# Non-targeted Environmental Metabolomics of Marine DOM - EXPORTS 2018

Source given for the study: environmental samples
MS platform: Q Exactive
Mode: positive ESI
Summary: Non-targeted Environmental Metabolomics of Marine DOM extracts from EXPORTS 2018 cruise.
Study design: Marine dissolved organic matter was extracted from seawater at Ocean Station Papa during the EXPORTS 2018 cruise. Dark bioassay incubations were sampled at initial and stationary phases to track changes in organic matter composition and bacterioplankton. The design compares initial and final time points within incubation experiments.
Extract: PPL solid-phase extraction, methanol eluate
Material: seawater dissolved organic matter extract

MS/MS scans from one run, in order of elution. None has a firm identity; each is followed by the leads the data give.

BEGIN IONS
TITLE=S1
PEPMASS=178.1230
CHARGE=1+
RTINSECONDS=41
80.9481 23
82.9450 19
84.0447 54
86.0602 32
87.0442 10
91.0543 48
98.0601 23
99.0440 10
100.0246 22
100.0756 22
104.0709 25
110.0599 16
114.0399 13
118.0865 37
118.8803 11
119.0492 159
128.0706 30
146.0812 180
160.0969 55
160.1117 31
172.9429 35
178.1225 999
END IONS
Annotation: Mass differences fit H2O to 160.1117, C3H9N to 119.0492, C6H6 to 100.0756. Composition C11H16NO+; not identified further. A better scan would help confirm this.

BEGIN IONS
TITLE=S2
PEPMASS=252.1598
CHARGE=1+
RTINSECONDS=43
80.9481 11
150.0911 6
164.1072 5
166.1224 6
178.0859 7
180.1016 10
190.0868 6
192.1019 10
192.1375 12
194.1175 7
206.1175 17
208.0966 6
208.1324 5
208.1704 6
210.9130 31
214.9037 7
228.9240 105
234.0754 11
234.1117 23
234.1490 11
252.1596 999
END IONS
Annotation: Mass differences fit H2O to 234.1490, C2H6O to 206.1175, C2H4O2 to 192.1375. Tentative composition C14H22NO3+. A better scan would help confirm this.

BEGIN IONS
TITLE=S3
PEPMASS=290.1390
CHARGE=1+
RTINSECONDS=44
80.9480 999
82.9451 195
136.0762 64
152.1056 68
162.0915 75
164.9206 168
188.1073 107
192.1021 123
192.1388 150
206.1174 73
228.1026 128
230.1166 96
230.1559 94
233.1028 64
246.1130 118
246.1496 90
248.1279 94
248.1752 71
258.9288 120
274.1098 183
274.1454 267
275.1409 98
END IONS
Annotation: Fragment formulas: 228.1026 C14H14NO2+, 192.1388 C12H18NO+, 192.1021 C11H14NO2+. Tentative composition C16H20NO4+. Much of the strong signal is not assigned to this ion.
